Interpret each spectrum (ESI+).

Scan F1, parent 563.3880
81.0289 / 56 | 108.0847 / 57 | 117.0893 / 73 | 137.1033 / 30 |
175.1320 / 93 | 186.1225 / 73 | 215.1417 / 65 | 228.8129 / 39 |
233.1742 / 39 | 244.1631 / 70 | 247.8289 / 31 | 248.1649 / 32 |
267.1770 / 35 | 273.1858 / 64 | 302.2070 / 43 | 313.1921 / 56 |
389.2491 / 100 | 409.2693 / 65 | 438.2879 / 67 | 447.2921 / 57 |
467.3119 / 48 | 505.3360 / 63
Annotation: Formula: undetermined. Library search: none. tR 8.7 min.

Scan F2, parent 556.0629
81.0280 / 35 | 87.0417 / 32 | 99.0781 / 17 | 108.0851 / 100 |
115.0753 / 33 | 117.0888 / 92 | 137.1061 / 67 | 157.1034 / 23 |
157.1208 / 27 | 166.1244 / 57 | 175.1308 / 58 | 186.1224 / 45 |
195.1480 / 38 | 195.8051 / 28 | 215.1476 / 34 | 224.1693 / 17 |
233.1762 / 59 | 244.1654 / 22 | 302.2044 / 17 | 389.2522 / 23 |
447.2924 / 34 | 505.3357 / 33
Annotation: Fragments with one fitting formula: 137.1061 C8H13N2+, 115.0753 C6H11O2+. Formula: undetermined. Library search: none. tR 8.7 min.

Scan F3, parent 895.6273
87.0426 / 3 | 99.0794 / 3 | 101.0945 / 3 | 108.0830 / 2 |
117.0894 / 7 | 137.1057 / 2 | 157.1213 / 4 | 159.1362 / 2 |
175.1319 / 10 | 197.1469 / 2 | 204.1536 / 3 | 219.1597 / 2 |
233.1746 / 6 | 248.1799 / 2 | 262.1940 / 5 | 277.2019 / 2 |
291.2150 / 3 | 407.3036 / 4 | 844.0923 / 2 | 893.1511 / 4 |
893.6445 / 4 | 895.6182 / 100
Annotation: Fragments with one fitting formula: 157.1213 C9H17O2+. Formula: undetermined. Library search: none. tR 8.7 min.

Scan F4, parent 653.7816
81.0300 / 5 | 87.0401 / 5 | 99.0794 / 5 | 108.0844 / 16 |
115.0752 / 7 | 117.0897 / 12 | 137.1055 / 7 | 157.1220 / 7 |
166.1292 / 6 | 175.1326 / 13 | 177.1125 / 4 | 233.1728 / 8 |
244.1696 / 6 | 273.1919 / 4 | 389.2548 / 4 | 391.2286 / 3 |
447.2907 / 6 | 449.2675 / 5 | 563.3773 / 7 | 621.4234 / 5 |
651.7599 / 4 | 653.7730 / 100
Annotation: Fragments with one fitting formula: 157.1220 C9H17O2+, 115.0752 C6H11O2+. Formula: undetermined. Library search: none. tR 8.8 min.

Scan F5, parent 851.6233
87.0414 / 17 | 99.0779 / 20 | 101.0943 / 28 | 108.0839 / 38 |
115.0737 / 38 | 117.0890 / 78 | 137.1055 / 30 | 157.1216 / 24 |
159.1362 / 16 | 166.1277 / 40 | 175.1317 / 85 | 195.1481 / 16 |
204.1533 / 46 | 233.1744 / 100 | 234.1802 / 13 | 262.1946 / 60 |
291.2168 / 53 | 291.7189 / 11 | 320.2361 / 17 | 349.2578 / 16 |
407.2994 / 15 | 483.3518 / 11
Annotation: Fragments with one fitting formula: 157.1216 C9H17O2+. Formula: undetermined. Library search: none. tR 8.8 min.

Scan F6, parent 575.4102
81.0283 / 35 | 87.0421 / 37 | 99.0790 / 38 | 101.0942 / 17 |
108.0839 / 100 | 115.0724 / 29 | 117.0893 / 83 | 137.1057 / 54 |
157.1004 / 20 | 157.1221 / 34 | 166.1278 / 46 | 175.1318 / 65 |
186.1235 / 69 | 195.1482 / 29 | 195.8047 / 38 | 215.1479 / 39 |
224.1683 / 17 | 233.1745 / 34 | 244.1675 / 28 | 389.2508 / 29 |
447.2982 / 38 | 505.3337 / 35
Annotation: Fragments with one fitting formula: 157.1221 C9H17O2+, 157.1004 C12H13+. Formula: undetermined. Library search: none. tR 8.8 min.

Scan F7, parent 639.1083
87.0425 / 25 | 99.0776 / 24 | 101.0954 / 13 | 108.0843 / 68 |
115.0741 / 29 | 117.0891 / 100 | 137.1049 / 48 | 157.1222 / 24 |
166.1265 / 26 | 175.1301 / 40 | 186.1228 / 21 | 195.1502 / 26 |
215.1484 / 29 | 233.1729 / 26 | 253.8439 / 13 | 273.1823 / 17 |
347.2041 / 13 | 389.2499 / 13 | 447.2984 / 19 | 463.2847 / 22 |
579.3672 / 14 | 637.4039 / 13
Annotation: Fragments with one fitting formula: 101.0954 C6H13O+. Formula: undetermined. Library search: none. tR 8.8 min.

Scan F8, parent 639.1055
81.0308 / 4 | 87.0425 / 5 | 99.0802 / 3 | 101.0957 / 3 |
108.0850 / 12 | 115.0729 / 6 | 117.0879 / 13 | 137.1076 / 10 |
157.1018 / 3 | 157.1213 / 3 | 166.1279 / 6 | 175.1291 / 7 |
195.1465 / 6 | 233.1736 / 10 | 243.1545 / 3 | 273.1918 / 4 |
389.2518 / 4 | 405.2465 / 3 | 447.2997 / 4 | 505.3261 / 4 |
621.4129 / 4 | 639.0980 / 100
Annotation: Fragments with one fitting formula: 157.1213 C9H17O2+, 101.0957 C6H13O+, 99.0802 C6H11O+. Formula: undetermined. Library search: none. tR 8.8 min.

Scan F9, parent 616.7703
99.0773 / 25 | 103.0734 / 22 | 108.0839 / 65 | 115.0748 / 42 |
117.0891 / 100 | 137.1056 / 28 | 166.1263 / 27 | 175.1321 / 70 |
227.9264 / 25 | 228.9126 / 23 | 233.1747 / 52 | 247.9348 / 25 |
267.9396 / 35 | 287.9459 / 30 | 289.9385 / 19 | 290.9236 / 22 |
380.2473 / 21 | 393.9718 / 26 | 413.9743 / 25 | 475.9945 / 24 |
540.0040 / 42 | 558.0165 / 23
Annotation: Fragments with one fitting formula: 115.0748 C6H11O2+. Formula: undetermined. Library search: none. tR 8.9 min.

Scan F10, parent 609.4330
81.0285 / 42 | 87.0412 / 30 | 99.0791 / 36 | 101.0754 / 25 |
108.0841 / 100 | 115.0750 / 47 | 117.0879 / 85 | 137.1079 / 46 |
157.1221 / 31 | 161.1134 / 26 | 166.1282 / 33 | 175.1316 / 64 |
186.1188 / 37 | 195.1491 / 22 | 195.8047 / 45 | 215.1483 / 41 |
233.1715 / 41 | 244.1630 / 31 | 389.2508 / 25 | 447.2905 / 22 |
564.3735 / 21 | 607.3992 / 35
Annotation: Precursor loses C2H7N to 564.3735. Fragments with one fitting formula: 157.1221 C9H17O2+, 115.0750 C6H11O2+. Formula: undetermined. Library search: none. tR 8.9 min.

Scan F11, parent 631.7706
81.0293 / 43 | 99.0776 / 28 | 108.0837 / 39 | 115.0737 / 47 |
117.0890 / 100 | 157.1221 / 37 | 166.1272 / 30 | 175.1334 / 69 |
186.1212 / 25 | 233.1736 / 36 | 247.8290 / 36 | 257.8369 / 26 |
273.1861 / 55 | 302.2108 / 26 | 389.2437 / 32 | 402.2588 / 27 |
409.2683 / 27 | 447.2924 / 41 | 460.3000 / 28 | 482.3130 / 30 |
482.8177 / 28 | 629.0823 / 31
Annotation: Fragments with one fitting formula: 157.1221 C9H17O2+. Formula: undetermined. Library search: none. tR 8.9 min.

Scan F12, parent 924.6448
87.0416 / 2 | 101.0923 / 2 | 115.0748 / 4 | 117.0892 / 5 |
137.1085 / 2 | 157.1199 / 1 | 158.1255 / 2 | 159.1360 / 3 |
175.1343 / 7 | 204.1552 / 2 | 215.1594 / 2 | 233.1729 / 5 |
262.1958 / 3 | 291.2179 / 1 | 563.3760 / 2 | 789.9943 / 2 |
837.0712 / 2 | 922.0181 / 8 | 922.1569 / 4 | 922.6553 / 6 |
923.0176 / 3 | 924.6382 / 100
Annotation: Fragments with one fitting formula: 115.0748 C6H11O2+. Formula: undetermined. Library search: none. tR 8.9 min.

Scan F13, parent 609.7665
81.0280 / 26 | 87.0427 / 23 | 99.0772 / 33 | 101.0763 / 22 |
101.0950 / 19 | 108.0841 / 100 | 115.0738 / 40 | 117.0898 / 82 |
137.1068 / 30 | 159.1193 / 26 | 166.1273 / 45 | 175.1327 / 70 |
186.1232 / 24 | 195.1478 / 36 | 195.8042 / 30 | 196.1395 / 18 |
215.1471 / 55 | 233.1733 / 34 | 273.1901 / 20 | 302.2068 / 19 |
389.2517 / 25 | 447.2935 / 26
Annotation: Fragments with one fitting formula: 137.1068 C8H13N2+. Formula: undetermined. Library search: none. tR 8.9 min.

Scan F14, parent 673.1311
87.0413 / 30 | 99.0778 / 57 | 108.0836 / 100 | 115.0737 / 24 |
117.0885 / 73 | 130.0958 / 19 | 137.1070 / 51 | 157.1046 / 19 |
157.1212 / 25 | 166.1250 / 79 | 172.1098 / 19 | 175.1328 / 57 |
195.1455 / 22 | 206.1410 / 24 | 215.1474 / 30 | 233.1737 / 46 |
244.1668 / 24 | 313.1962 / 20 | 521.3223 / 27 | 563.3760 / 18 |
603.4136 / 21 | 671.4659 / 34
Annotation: Fragments with one fitting formula: 157.1212 C9H17O2+, 137.1070 C8H13N2+. Formula: undetermined. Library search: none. tR 8.9 min.

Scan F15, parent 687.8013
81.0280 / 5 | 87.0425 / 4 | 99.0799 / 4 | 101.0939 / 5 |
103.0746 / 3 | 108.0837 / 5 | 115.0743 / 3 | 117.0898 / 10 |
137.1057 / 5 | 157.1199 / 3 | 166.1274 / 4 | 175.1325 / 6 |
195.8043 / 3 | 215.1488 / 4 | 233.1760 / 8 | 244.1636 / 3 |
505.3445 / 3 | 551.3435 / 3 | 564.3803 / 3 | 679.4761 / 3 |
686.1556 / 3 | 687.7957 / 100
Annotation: Fragments with one fitting formula: 103.0746 C5H11O2+, 99.0799 C6H11O+. Formula: undetermined. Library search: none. tR 8.9 min.

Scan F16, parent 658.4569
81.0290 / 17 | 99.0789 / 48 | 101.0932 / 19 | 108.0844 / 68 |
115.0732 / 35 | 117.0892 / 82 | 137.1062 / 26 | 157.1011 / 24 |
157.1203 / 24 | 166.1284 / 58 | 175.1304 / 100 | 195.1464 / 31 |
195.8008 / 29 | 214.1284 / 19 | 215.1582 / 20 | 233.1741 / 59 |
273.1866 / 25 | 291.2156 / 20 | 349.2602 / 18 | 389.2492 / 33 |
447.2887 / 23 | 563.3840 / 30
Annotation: Fragments with one fitting formula: 137.1062 C8H13N2+. Formula: undetermined. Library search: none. tR 9.0 min.

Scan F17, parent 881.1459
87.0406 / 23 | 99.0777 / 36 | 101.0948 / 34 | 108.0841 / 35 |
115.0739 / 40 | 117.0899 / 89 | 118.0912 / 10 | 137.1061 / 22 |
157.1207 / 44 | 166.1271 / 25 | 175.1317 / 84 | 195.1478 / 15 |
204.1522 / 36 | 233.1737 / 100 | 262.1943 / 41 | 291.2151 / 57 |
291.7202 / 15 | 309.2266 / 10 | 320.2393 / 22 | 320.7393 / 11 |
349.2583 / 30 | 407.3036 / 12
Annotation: Fragments with one fitting formula: 137.1061 C8H13N2+. Formula: undetermined. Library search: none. tR 9.0 min.

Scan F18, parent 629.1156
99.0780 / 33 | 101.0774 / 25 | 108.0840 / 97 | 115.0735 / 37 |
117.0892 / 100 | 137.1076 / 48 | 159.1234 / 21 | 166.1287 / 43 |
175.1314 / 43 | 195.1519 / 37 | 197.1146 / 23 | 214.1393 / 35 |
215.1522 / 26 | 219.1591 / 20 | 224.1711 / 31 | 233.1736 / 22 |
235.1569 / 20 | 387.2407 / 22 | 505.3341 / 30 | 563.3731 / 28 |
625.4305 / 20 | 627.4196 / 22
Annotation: Formula: undetermined. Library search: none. tR 9.0 min.

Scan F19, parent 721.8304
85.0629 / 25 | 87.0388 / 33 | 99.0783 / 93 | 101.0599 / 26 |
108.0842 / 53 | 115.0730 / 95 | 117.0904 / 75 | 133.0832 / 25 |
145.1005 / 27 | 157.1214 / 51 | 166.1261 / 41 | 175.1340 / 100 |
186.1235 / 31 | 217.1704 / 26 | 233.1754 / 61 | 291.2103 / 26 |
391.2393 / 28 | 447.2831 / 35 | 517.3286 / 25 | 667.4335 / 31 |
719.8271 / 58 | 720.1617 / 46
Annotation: Fragments with one fitting formula: 157.1214 C9H17O2+, 145.1005 C11H13+, 117.0904 C6H13O2+. Formula: undetermined. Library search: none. tR 9.0 min.

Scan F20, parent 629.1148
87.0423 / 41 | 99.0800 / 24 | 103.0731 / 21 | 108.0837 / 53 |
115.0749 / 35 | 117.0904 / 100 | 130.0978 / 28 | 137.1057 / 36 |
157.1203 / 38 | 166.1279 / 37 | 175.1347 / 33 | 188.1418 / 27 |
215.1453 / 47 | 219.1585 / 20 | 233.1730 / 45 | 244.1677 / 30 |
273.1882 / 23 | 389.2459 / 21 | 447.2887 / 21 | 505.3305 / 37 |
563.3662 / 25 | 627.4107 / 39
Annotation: Fragments with one fitting formula: 117.0904 C6H13O2+, 115.0749 C6H11O2+, 99.0800 C6H11O+. Formula: undetermined. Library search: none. tR 9.1 min.

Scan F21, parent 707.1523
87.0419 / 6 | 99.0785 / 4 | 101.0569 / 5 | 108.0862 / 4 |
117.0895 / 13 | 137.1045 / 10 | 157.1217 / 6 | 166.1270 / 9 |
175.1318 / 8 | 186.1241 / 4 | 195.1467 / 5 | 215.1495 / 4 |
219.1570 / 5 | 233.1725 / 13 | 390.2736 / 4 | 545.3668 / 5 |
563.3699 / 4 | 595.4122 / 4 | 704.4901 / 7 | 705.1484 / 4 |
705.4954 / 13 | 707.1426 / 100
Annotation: Fragments with one fitting formula: 157.1217 C9H17O2+. Formula: undetermined. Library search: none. tR 9.1 min.

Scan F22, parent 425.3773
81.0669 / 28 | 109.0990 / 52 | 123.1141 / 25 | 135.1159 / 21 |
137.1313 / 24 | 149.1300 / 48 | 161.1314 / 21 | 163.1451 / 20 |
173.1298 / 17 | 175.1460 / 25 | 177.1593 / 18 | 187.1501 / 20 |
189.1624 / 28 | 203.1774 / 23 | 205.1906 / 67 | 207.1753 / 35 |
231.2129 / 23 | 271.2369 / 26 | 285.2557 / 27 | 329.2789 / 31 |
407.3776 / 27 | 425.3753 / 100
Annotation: The ion is C30H49O+. Some main peaks are unassigned, so the spectrum may be mixed. tR 9.1 min.
